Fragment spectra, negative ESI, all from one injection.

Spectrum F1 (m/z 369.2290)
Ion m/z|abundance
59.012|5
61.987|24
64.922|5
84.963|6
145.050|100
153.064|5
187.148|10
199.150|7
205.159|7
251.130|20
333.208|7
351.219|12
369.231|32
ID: Composition C20H33O6-; not identified further. This scan alone may not settle the call. Eluted at 552 s. Collision energy 30.
Annotated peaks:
  m/z 205.159 C14H21O-
  m/z 187.148 C14H19-
  m/z 145.050 C6H9O4-
  m/z 59.012 C2H3O2-

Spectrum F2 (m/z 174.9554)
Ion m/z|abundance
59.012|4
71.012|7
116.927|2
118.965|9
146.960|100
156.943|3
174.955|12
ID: Reads as inorganic or metal-containing ion. Eluted at 549 s. Collision energy 30.

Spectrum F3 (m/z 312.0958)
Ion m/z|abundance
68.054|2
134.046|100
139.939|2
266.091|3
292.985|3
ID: Candidate ion formulas, none certain: C16H14N3O4- (72% of fragment height). Eluted at 550 s. Collision energy 30.

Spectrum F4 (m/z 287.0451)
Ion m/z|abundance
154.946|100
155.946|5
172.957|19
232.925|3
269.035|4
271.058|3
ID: Reads as inorganic or metal-containing ion. Eluted at 552 s. Collision energy 30.

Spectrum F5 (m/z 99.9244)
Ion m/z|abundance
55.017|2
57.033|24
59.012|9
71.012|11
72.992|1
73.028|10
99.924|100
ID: No confident match or formula. Eluted at 552 s. Collision energy 30.

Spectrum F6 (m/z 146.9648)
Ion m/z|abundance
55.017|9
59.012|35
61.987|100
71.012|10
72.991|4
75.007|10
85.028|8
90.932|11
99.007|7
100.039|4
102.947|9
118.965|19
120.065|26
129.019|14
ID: No annotation. The spectrum may be mixed. Eluted at 548 s. Collision energy 30.

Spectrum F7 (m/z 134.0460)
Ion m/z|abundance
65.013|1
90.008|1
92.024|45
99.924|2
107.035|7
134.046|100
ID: Composition C5H4N5-; not identified further. This scan alone may not settle the call. Eluted at 553 s. Collision energy 30.
Annotated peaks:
  m/z 134.046 C5H4N5- (precursor)
  m/z 107.035 C4H3N4- loss of HCN
  m/z 92.024 C4H2N3- loss of CH2N2

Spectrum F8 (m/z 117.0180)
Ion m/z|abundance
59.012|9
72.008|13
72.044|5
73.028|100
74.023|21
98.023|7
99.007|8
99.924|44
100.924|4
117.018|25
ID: Neutral losses: CO2 to 73.028. Small ions: 73.028 C3H5O2-, 72.008 C2H2NO2-, 59.012 C2H3O2-. The spectrum may be mixed. Eluted at 554 s. Collision energy 30.

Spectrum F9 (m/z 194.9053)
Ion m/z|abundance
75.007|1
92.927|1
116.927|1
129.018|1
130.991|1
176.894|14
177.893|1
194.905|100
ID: Reads as inorganic or metal-containing ion. Eluted at 548 s. Collision energy 30.

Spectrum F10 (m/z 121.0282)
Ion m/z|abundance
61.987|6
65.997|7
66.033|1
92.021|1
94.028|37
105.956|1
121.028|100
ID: Tentative composition C7H5O2-. Eluted at 555 s. Collision energy 30.

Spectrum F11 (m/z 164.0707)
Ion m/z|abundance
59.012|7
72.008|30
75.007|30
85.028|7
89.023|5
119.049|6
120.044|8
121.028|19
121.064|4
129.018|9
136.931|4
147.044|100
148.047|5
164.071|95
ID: [M-H]- of C9H11NO2; best candidate, uncertain: Phenylalanine, NC(Cc1ccccc1)C(=O)O. Likely class: Carboxylic acids and derivatives. Eluted at 554 s. Collision energy 30.
Possible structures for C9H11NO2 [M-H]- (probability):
  Phenylalanine, NC(Cc1ccccc1)C(=O)O 53%
  not listed 47%
Annotated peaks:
  m/z 164.071 C9H10NO2- (precursor)
  m/z 147.044 C9H7O2- loss of NH3
  m/z 121.064 C8H9O- loss of HNCO
  m/z 121.028 C7H5O2- loss of C2H5N
  m/z 120.044 C7H6NO- loss of C2H4O
  m/z 119.049 C8H7O- loss of CH3NO
  m/z 85.028 C4H5O2- loss of C5H5N
  m/z 72.008 C2H2NO2- loss of C7H8
  m/z 59.012 C2H3O2-

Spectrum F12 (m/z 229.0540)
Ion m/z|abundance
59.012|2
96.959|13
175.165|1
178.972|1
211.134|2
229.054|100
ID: Small ions: 59.012 C2H3O2-. Candidate ion formulas, none certain: C10H13O4S- (58% of fragment height). Eluted at 548 s. Collision energy 30.

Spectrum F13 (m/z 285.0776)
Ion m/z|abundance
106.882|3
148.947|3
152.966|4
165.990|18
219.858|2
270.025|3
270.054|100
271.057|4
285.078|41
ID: Probably not a sample metabolite as such: iron adduct ion, FeC13H20NONa-. Eluted at 554 s. Collision energy 30.

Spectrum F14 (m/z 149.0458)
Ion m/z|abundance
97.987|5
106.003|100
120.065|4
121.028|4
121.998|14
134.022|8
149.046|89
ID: Tentative composition C6H5N4O-. Eluted at 554 s. Collision energy 30.
Annotated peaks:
  m/z 149.046 C6H5N4O- (precursor)
  m/z 106.003 C4N3O- loss of C2H5N

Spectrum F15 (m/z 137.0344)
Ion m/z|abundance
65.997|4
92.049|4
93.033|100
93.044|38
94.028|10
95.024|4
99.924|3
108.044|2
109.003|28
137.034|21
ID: Ion C6H5N2O2-, likely [M-H]- of C6H6N2O2; structure open. The spectrum may be mixed. Eluted at 552 s. Collision energy 30.

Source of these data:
Organism or sample type: Mus musculus
Instrument: Thermo Q Exactive Orbitrap
Sample metadata: method: negative mode; material: kidney; strain: C57BL/6; time: day 21 after surgery; treatment: sham surgery; chromatography: Reversed phase; ACQUITY UPLC® HSS T3 column
Study: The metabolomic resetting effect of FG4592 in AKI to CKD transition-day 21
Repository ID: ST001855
